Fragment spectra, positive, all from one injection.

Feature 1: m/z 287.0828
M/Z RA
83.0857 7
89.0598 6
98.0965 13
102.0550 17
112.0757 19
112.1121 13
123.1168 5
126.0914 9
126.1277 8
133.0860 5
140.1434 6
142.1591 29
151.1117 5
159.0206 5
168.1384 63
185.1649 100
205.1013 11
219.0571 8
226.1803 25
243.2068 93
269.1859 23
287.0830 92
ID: Small ions: 112.1121 C7H14N+, 102.0550 C4H8NO2+, 98.0965 C6H12N+, 83.0857 C6H11+. It comes off at 3.0 min.

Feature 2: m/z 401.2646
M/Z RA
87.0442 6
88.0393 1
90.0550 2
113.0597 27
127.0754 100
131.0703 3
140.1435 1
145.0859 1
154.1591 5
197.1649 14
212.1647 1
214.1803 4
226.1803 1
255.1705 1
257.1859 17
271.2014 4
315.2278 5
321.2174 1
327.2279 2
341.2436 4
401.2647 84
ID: Assigned ions: 127.0754 C7H11O2+, 113.0597 C6H9O2+. Ion C20H37N2O6+, likely [M+H]+ of C20H36N2O6; structure open. It comes off at 3.1 min.

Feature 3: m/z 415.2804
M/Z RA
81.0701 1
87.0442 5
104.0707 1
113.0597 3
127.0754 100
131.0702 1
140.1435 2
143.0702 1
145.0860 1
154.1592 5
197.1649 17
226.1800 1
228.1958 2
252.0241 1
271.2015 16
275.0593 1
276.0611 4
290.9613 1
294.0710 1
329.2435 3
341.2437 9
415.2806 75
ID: Peaks explained: 197.1649 C11H21N2O+, 127.0754 C7H11O2+. Ion formula probably C21H39N2O6+. It comes off at 3.2 min.
Structure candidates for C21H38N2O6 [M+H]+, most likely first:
C=C(C)C(=O)OCC(C)OC(=O)NCC(C)CC(C)(C)CCNC(=O)OCCC: 0.14
C=C(C)C(=O)OCC(C)OC(=O)NCC(C)(C)CC(C)CCNC(=O)OCCC: 0.11
none of these: 0.75

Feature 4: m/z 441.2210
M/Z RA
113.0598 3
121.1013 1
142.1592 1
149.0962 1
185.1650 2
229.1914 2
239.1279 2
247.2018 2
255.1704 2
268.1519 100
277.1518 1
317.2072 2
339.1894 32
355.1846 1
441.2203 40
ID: Peaks explained: 339.1894 C15H28N2NaO5+, 268.1519 C12H23NNaO4+. Ion C19H34N2NaO8+, likely [M+Na]+ of C19H34N2O8; structure open. It comes off at 3.2 min.

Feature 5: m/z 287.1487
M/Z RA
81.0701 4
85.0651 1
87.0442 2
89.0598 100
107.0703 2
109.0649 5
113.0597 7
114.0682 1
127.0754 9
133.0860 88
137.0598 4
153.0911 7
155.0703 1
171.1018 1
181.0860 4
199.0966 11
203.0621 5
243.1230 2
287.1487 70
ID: Ion formula probably C14H23O6+. The call may need more than this one scan. It comes off at 3.2 min.

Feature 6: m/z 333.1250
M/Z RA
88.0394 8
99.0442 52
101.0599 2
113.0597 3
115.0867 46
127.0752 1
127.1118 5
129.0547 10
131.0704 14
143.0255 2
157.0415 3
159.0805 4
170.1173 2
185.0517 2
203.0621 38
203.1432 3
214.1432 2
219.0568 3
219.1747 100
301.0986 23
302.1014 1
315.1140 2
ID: Mass differences fit CH4O to 301.0986. Small ions: 131.0704 C6H11O3+, 115.0867 C5H11N2O+, 99.0442 C5H7O2+, 88.0394 C3H6NO2+. It comes off at 3.2 min.

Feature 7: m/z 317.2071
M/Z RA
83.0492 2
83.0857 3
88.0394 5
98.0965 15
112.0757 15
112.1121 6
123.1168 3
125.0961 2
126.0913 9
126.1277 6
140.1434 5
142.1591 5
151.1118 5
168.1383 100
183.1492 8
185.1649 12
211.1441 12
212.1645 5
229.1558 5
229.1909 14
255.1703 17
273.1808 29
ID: Mass differences fit C5H8O4 to 185.1649. Assigned ions: 273.1808 C13H25N2O4+, 255.1703 C13H23N2O3+, 229.1909 C12H25N2O2+, 168.1383 C10H18NO+, 112.0757 C6H10NO+, 98.0965 C6H12N+. Ion C15H29N2O5+, likely [M+H]+ of C15H28N2O5; structure open. It comes off at 3.5 min.

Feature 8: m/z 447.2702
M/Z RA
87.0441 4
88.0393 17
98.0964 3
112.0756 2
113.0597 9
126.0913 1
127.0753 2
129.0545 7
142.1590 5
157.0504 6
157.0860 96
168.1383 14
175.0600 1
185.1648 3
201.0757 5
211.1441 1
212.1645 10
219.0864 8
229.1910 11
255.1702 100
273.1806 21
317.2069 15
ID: Fragments: 255.1702 C13H23N2O3+, 157.0860 C8H13O3+. Ion C21H39N2O8+, likely [M+H]+ of C21H38N2O8; structure open. It comes off at 3.5 min.

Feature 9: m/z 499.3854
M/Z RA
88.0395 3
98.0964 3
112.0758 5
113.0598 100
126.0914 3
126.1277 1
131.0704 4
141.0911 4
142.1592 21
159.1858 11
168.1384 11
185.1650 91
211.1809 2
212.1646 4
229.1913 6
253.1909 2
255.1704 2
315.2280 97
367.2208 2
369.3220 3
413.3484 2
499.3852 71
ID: Small ions: 159.1858 C9H23N2+, 142.1592 C9H20N+, 112.0758 C6H10NO+. Ranked ion formulas (unconfirmed): C26H51N4O5+ (score 0.15, explains 98%). It comes off at 3.6 min.

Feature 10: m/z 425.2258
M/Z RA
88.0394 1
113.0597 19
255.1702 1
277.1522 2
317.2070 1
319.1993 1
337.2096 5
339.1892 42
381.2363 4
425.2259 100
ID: Fragment formulas: 339.1892 C15H28N2NaO5+, 113.0597 C6H9O2+. Ion C19H34N2NaO7+, likely [M+Na]+ of C19H34N2O7; structure open. It comes off at 3.7 min.
Structure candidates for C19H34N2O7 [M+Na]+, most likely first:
C=C(C)C(=O)OCCOC(=O)NCC(C)(C)CC(C)CCNC(=O)OCCO: 0.11
C=C(C)C(=O)OCCOC(=O)NCCC(C)CC(C)(C)CNC(=O)OCCO: 0.09
C=C(C)C(=O)OCCOC(=O)NCC(C)CC(C)(C)CCNC(=O)OCCO (in silico): 0.07
C=C(C)C(=O)OCCOC(=O)NCCC(C)(C)CC(C)CNC(=O)OCCO (in silico): 0.06
none of these: 0.67

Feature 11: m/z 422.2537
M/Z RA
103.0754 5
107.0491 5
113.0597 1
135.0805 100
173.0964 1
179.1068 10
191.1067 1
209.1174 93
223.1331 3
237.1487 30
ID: Fragment formulas: 237.1487 C14H21O3+, 209.1174 C12H17O3+, 179.1068 C11H15O2+, 135.0805 C9H11O+. [M+NH4]+ of C23H32O6; best candidate, uncertain: CCOCC(O)COc1ccc(C(C)(C)c2ccc(OCC(O)CO)cc2)cc1. It comes off at 3.8 min.
Structure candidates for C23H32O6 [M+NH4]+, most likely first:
CCOCC(O)COc1ccc(C(C)(C)c2ccc(OCC(O)CO)cc2)cc1: 0.56
none of these: 0.44

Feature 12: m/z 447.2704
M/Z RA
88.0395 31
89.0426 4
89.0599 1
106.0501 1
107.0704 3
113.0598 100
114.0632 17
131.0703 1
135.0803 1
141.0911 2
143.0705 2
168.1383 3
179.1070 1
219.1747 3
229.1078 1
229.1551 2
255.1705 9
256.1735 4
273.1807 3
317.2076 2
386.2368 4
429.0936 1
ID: Main product ions: 255.1705 C13H23N2O3+, 113.0598 C6H9O2+, 88.0395 C3H6NO2+. Ion formula probably C21H39N2O8+. It comes off at 3.8 min.

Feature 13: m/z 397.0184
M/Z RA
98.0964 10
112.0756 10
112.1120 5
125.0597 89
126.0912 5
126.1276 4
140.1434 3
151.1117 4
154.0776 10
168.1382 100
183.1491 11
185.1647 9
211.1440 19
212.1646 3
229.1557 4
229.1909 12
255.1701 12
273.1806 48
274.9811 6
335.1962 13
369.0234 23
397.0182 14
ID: Mass differences fit CO to 369.0234. Small ions: 112.1120 C7H14N+, 98.0964 C6H12N+. It comes off at 3.9 min.

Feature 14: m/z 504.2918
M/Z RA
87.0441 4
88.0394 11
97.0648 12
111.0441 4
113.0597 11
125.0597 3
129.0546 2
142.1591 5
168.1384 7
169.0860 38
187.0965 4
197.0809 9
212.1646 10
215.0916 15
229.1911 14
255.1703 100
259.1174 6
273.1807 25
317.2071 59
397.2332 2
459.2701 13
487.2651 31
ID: Mass differences fit NH3 to 487.2651, CH3NO to 459.2701. Main product ions: 317.2071 C15H29N2O5+, 255.1703 C13H23N2O3+. Ion C23H42N3O9+, likely [M+NH4]+ of C23H38N2O9; structure open. It comes off at 3.9 min.

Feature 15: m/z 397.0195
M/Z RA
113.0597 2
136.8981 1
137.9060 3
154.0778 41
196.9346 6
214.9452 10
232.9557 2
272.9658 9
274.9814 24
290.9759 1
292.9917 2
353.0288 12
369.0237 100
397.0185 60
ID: Mass differences fit CO to 369.0237, CO2 to 353.0288. Ranked ion formulas (unconfirmed): C16H15BrFN2O4+ (score 0.08, explains 93%). It comes off at 3.9 min.

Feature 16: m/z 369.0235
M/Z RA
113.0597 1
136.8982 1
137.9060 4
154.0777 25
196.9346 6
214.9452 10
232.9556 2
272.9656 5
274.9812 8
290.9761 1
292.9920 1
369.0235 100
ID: Reads as inorganic or metal-containing ion. It comes off at 4.0 min.

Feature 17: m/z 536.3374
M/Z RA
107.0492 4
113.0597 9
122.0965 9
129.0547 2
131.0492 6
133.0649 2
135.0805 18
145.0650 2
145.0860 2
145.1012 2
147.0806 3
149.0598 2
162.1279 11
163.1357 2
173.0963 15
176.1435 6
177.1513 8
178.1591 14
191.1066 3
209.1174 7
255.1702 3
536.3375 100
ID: Ranked ion formulas (unconfirmed): C33H46NO5+ (score 0.74, explains 97%). Under C33H46NO5+: assigned ions: 178.1591 C12H20N+, 173.0963 C12H13O+, 162.1279 C11H16N+, 135.0805 C9H11O+. It comes off at 4.0 min.

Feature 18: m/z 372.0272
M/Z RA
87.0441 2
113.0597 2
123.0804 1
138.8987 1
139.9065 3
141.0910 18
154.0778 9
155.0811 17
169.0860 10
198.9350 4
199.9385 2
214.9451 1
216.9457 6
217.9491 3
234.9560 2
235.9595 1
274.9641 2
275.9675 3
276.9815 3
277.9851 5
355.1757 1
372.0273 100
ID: Reads as inorganic or metal-containing ion. It comes off at 4.0 min.

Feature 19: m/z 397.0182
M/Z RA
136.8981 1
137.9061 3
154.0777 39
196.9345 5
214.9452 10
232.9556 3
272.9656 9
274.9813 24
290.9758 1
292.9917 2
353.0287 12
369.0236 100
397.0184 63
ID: Mass differences fit CO to 369.0236, CO2 to 353.0287. Ranked ion formulas (unconfirmed): C19H14BrN2O3+ (score 0.13, explains 93%). It comes off at 4.1 min.

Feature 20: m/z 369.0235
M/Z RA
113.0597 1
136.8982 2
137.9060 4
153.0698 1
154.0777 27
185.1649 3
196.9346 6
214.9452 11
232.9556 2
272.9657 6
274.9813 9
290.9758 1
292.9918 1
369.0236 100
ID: Reads as inorganic or metal-containing ion. It comes off at 4.1 min.

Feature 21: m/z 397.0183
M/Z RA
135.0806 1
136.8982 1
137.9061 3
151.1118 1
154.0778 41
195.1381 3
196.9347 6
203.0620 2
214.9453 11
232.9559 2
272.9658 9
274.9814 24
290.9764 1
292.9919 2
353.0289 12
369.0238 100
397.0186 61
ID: Mass differences fit CO to 369.0238, CO2 to 353.0289. Ranked ion formulas (unconfirmed): C19H14BrN2O3+ (score 0.16, explains 85%). It comes off at 4.2 min.

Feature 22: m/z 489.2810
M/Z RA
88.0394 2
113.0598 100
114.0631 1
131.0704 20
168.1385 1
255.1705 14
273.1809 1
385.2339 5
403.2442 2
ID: Ion formula probably C23H41N2O9+. This ion alone may not settle the call. It comes off at 4.2 min.

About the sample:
Source: Homo sapiens
MS platform: Q Exactive
Clinical group: no disease reported
Method: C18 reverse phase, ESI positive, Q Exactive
Material: tooth powder
Extract: methanol-water (1:1)
Dataset: phase2 1000 teeth
Repository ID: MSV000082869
